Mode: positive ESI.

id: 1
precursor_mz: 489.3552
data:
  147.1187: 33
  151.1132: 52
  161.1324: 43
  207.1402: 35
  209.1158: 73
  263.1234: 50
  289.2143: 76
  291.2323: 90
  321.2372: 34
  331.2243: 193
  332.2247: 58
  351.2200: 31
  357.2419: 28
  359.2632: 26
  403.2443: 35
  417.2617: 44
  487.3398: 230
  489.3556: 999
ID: Not annotated. It comes off at 4.5 min.

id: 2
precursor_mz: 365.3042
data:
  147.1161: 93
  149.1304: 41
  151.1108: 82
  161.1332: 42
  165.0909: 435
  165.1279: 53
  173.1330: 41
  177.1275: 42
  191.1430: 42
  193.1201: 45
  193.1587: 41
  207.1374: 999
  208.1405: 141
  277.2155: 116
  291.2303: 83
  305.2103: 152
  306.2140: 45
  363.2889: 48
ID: Ion formula probably C23H41O3+. A better scan would help confirm this. Confidence 0.84. It comes off at 4.5 min.
Annotated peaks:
- 277.2155 C18H29O2+
- 207.1374 C13H19O2+
- 193.1587 C13H21O+
- 191.1430 C13H19O+
- 177.1275 C12H17O+
- 173.1330 C13H17+
- 165.1279 C11H17O+
- 165.0909 C10H13O2+

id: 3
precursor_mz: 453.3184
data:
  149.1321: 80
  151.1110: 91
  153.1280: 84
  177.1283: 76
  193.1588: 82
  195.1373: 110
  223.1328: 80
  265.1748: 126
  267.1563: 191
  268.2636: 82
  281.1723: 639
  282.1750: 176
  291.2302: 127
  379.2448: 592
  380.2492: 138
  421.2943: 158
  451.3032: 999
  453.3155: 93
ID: No annotation. It comes off at 4.5 min.

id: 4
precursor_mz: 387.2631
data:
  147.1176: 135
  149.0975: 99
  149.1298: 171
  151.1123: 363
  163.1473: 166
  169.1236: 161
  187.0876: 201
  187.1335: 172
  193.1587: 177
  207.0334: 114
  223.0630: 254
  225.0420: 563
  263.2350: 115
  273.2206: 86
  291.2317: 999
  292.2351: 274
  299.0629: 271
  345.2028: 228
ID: Not annotated. It comes off at 4.5 min.

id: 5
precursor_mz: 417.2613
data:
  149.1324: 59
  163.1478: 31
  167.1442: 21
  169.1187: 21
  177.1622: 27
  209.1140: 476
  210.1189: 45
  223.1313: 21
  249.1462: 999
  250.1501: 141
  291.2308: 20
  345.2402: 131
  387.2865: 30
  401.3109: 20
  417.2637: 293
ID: Ion formula probably C23H38NaO5+. Confidence 0.68. It comes off at 4.6 min.
Annotated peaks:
- 417.2637 precursor
- 249.1462 C13H22NaO3+
- 209.1140 C10H18NaO3+

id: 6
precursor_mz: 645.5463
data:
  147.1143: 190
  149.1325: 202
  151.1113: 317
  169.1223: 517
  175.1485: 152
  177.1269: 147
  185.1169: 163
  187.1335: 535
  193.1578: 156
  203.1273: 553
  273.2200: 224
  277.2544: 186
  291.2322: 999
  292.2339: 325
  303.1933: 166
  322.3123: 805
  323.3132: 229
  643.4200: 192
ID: Ion formula probably C41H73O5+. Confidence 0.82. It comes off at 4.7 min.
Annotated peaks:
- 273.2200 C19H29O+
- 203.1273 C10H19O4+
- 193.1578 C13H21O+
- 185.1169 C10H17O3+
- 177.1269 C12H17O+
- 169.1223 C10H17O2+

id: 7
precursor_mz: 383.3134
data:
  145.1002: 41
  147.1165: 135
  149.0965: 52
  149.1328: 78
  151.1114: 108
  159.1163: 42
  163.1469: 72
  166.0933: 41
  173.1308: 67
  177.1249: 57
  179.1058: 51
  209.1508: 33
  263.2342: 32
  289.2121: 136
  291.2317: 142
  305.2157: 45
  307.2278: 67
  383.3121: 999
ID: Fragments with one fitting formula: 159.1163 C12H15+, 149.0965 C10H13O+. It comes off at 4.9 min.

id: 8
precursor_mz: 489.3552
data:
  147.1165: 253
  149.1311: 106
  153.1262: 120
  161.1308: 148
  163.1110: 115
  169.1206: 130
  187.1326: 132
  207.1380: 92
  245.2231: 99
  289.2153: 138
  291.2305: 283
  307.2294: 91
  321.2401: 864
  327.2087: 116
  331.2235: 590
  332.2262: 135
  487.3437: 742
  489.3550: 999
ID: Ion formula probably C28H50NaO5+. Another ion of the same compound would help confirm this. Confidence 0.67. It comes off at 5.1 min.
Annotated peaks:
- 489.3550 precursor
- 331.2235 C19H32NaO3+
- 321.2401 C18H34NaO3+
- 289.2153 C19H29O2+
- 207.1380 C13H19O2+
- 187.1326 C10H19O3+
- 163.1110 C11H15O+

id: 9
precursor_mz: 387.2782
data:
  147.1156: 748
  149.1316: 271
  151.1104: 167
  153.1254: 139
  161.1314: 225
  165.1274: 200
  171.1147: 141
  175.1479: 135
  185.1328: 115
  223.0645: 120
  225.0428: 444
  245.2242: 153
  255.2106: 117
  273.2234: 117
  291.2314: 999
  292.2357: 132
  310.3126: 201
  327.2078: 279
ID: Fragments with one fitting formula: 165.1274 C11H17O+. It comes off at 5.1 min.

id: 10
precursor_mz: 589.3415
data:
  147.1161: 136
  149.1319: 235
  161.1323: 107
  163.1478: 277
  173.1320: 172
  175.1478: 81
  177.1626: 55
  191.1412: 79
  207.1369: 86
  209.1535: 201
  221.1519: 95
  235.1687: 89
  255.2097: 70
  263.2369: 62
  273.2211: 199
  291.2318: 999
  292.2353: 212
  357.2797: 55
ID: Fragments with one fitting formula: 173.1320 C13H17+. It comes off at 5.2 min.

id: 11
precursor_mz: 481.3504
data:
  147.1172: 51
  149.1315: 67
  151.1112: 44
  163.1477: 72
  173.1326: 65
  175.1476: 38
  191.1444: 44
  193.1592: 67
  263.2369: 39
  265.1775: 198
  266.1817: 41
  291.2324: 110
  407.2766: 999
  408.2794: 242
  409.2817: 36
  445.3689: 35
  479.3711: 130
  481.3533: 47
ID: Fragments with one fitting formula: 173.1326 C13H17+. It comes off at 5.2 min.

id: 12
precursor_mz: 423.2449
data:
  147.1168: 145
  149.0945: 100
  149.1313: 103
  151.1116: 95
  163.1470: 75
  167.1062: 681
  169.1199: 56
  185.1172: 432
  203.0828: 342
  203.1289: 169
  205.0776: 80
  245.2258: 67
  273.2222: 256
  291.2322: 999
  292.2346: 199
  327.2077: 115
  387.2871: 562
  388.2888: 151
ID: Unknown. It comes off at 5.2 min.

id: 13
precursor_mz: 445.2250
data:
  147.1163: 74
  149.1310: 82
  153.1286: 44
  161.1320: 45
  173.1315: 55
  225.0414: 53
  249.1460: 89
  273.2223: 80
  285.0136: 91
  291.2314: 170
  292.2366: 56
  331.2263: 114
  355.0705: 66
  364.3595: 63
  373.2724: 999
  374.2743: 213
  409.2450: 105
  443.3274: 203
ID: Fragments with one fitting formula: 173.1315 C13H17+. It comes off at 5.2 min.

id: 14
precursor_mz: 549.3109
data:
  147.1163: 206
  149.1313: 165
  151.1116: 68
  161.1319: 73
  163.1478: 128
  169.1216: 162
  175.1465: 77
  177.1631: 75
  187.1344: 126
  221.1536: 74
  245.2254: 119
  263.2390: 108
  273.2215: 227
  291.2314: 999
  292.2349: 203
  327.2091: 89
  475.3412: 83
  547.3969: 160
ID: Unassigned. It comes off at 5.2 min.

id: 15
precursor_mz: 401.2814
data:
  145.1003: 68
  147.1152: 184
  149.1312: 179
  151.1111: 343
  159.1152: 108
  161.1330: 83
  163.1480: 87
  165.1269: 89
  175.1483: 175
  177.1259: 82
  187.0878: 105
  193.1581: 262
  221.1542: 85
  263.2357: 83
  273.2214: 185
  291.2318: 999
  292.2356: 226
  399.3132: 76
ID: Tentative formulas, best first: C22H42O4P+ 0.22. It comes off at 5.2 min.

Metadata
Acquired on: maXis
Preparation in this study: Chemically synthesized acyl ester mixtures; LC-MS/MS on Bruker maXis HD Q-ToF, Kinetex polar C18 column, water/acetonitrile with 0.1% formic acid gradient, positive mode.
This injection: material: synthetic acyl ester mixture with fatty acid C19:2; run type: standard; method: LC-MS/MS, maXis Q-ToF, positive mode
Project: Synthetic mixtures of acyl esters
